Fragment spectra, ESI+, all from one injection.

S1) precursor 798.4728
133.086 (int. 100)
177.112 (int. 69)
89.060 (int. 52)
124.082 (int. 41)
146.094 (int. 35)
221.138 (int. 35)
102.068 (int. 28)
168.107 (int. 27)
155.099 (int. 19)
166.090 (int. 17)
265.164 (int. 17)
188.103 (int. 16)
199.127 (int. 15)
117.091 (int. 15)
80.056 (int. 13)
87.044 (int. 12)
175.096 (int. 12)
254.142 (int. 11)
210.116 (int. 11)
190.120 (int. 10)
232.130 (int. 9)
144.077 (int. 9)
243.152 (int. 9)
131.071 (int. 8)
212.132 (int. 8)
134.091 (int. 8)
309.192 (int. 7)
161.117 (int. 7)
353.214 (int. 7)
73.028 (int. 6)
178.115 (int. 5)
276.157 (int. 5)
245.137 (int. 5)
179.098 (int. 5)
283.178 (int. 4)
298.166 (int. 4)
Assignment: Best ion formula, uncertain: C42H69O14+. The selected precursor is its M+1 isotope peak. Eluted at 5.4 min.

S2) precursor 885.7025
133.086 (int. 100)
177.112 (int. 66)
89.060 (int. 49)
146.095 (int. 38)
124.081 (int. 35)
221.139 (int. 33)
117.091 (int. 21) "C6H13O2+"
102.068 (int. 20)
168.108 (int. 20)
190.121 (int. 18)
265.165 (int. 15) "C12H25O6+"
188.103 (int. 14)
199.126 (int. 14)
87.045 (int. 13) "C4H7O2+"
166.090 (int. 13)
161.118 (int. 11) "C8H17O3+"
113.060 (int. 10) "C6H9O2+"
212.135 (int. 10)
155.099 (int. 10)
309.190 (int. 10) "C14H29O7+"
210.117 (int. 9)
175.095 (int. 9) "C8H15O4+"
243.152 (int. 9)
131.071 (int. 9) "C6H11O3+"
254.146 (int. 8)
232.131 (int. 8)
144.078 (int. 7)
219.123 (int. 6) "C10H19O5+"
234.147 (int. 6)
134.090 (int. 6)
353.217 (int. 6) "C16H33O8+"
157.086 (int. 6) "C8H13O3+"
193.111 (int. 5)
441.272 (int. 5)
80.055 (int. 5)
283.178 (int. 4)
Assignment: Best ion formula, uncertain: C51H97O11+. Eluted at 5.5 min.

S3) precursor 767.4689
133.086 (int. 100)
89.060 (int. 88) "C4H9O2+"
124.081 (int. 39)
177.113 (int. 37)
232.126 (int. 33)
144.077 (int. 28)
166.092 (int. 25)
188.104 (int. 19)
131.071 (int. 18) "C6H11O3+"
87.045 (int. 18) "C4H7O2+"
102.066 (int. 16)
221.142 (int. 13)
146.094 (int. 12)
175.088 (int. 9)
199.123 (int. 9)
276.153 (int. 9)
199.095 (int. 9) "C10H15O4+"
80.055 (int. 8)
210.114 (int. 8)
221.122 (int. 8)
117.092 (int. 8) "C6H13O2+"
143.070 (int. 8) "C7H11O3+"
190.116 (int. 8)
614.357 (int. 7)
155.098 (int. 7)
168.107 (int. 7)
107.068 (int. 7) "C4H11O3+"
257.824 (int. 7)
240.101 (int. 6)
135.083 (int. 6)
243.118 (int. 6) "C19H15+"
525.284 (int. 6)
284.005 (int. 6)
211.120 (int. 5)
416.187 (int. 5)
419.233 (int. 5) "C31H31O+"
Assignment: [M+H]+ of C34H70O18; best candidate, uncertain: HO-PEG17-OH, OCCOCCOCCOCCOCCOCCOCCOCCOCCOCCOCCOCCOCCOCCOCCOCCOCCO. Eluted at 5.7 min.
Ranked candidates for C34H70O18 [M+H]+: 55% HO-PEG17-OH, OCCOCCOCCOCCOCCOCCOCCOCCOCCOCCOCCOCCOCCOCCOCCOCCOCCO; 45% not listed

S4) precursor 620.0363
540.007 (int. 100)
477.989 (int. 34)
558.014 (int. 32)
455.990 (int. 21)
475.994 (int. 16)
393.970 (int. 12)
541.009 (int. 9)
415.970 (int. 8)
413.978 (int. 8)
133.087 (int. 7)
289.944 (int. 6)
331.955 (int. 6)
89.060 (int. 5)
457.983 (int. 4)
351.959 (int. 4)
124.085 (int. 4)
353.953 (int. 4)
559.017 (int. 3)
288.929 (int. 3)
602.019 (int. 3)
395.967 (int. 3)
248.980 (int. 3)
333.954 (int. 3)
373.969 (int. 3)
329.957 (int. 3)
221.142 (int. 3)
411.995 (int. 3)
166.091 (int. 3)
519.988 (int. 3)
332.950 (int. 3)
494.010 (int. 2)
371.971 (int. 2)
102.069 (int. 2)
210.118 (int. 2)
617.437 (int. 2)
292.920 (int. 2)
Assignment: Likely inorganic or metal-containing ion. Eluted at 7.4 min.

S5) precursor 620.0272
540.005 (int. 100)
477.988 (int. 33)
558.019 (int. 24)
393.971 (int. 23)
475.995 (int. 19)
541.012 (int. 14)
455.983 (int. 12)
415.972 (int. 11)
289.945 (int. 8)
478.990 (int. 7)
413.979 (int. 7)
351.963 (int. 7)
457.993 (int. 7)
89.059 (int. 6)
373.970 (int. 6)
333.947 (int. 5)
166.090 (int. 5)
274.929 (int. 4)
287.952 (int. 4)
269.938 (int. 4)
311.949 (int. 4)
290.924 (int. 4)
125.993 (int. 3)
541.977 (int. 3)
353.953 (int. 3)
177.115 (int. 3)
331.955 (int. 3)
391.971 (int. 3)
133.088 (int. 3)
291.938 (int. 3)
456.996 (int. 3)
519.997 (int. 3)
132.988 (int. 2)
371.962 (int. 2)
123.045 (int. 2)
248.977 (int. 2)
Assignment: Likely inorganic or metal-containing ion. Eluted at 8.7 min.

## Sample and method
Species: Homo sapiens
Instrument: maXis
Preparation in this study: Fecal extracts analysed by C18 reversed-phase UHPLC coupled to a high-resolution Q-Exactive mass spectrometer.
Material: feces
Clinical group: Crohn's disease
Title: IBD Severity Part 2 Human Samples
Keywords: Human, IBD, Fecal, Serum
Repository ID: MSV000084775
